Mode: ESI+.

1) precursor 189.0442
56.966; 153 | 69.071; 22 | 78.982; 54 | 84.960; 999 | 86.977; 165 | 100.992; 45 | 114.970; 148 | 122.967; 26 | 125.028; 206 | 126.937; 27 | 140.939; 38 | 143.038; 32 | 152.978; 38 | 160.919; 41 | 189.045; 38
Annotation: Reads as calcium adduct ion (CaC6H13O4+). RT 3.8 min.

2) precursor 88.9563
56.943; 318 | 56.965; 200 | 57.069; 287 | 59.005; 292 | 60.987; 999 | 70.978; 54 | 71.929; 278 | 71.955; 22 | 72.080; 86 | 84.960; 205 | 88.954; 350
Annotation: Reads as inorganic or metal-containing ion. RT 3.9 min.

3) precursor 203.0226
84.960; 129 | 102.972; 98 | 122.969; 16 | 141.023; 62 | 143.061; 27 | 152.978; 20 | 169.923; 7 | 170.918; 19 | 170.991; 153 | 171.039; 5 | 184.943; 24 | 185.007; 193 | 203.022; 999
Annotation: Reads as inorganic or metal-containing ion. This scan alone may not settle the call. RT 4.1 min.

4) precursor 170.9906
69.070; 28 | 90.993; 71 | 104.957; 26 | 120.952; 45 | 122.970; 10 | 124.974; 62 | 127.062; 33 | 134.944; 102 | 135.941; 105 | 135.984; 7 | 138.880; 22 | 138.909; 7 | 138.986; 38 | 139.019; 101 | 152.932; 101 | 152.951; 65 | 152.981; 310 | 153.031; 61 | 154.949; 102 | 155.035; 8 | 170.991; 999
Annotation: The ion is C4H4NaO6+. This scan alone may not settle the call. RT 4.0 min.

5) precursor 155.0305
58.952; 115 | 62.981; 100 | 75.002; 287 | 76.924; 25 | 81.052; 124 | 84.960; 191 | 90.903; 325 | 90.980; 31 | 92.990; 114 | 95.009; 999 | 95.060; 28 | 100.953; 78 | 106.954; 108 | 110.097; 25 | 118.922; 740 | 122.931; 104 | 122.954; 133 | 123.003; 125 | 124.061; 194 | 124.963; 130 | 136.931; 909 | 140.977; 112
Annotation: Reads as inorganic or metal-containing ion. This scan alone may not settle the call. RT 3.9 min.

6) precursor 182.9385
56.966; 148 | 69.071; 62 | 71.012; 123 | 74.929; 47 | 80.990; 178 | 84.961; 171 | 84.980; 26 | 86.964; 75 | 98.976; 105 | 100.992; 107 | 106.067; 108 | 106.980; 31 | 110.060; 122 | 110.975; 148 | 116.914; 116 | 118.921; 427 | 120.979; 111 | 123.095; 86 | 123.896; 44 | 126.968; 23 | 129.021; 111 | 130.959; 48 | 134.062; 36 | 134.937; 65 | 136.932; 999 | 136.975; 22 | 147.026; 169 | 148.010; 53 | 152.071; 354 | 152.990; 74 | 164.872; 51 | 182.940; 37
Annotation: The ion is C5H2ClNaO2P+. This scan alone may not settle the call. Some main peaks are unassigned, so the spectrum may be mixed. RT 3.8 min.

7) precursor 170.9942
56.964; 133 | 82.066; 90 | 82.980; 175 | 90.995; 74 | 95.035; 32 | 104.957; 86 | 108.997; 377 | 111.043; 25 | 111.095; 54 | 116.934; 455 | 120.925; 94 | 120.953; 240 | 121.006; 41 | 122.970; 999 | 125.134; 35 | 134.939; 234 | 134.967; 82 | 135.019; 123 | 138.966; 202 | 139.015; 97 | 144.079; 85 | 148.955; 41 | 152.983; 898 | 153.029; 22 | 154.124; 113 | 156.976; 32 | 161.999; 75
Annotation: Reads as inorganic or metal-containing ion. RT 3.9 min.

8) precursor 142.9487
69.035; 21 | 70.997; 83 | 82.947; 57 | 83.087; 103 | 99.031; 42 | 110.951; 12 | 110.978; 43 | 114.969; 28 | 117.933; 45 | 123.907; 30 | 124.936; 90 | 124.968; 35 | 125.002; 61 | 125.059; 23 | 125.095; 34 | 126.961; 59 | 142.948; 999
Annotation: Unassigned. RT 3.9 min.

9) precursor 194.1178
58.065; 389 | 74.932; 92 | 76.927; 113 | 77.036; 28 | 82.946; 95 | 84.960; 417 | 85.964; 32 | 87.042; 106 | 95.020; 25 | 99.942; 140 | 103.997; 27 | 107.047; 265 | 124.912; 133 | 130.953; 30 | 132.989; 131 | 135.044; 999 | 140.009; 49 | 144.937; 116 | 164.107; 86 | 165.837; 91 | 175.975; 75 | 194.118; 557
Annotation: C11H16NO2+; most likely C11H15NO2 as [M+H]+. No structure assigned. RT 4.1 min.

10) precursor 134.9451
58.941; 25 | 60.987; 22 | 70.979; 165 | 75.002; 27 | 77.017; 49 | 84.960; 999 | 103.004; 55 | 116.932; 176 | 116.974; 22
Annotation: Reads as inorganic or metal-containing ion. RT 3.7 min.

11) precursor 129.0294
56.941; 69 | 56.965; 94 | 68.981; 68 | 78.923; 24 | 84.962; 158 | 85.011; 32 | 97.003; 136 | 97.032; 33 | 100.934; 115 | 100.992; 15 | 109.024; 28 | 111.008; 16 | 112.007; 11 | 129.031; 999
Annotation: Reads as inorganic or metal-containing ion. This scan alone may not settle the call. RT 4.0 min.

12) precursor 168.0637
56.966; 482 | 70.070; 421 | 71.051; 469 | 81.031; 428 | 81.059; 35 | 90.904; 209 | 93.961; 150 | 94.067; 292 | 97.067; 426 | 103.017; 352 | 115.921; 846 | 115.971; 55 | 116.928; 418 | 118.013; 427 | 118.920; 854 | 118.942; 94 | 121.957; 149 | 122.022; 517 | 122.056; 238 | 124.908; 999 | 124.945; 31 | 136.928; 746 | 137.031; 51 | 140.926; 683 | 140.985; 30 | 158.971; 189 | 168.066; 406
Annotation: The ion is C6H11NNaO3+. This ion alone may not settle the call. Some main peaks are unassigned, so the spectrum may be mixed. RT 4.1 min.

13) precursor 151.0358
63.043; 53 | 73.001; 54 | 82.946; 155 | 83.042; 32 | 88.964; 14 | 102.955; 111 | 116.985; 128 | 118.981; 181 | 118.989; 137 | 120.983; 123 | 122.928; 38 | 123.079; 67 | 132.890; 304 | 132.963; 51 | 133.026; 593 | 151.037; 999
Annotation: Precursor loses H2O to 133.026. RT 3.8 min.

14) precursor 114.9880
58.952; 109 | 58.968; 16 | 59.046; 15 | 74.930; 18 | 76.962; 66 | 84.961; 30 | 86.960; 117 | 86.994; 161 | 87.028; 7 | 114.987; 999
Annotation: Reads as inorganic or metal-containing ion. RT 4.1 min.

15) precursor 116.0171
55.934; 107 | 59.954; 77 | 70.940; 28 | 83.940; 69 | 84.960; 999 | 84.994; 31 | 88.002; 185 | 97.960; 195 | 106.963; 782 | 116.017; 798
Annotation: Tentative composition C4H6NOS+. Some main peaks are unassigned, so the spectrum may be mixed. RT 3.9 min.

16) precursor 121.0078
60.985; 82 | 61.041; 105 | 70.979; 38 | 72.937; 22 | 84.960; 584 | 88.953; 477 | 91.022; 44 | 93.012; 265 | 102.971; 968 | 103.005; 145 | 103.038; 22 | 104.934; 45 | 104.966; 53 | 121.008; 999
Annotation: Reads as inorganic or metal-containing ion. RT 3.7 min.

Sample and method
Species: Mus musculus
MS platform: 6545 Q-TOF LC/MS
Study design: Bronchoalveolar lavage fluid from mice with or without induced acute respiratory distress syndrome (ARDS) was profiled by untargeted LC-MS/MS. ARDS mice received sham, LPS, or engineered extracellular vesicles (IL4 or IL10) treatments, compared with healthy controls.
Latitude and longitude as deposited: 40.00 N, 83.02 W
Material: bronchoalveolar lavage fluid
Health: ARDS
Treatment: ARDS, sham treatment
Extract: chloroform-methanol-water (1:3:1)
Dataset: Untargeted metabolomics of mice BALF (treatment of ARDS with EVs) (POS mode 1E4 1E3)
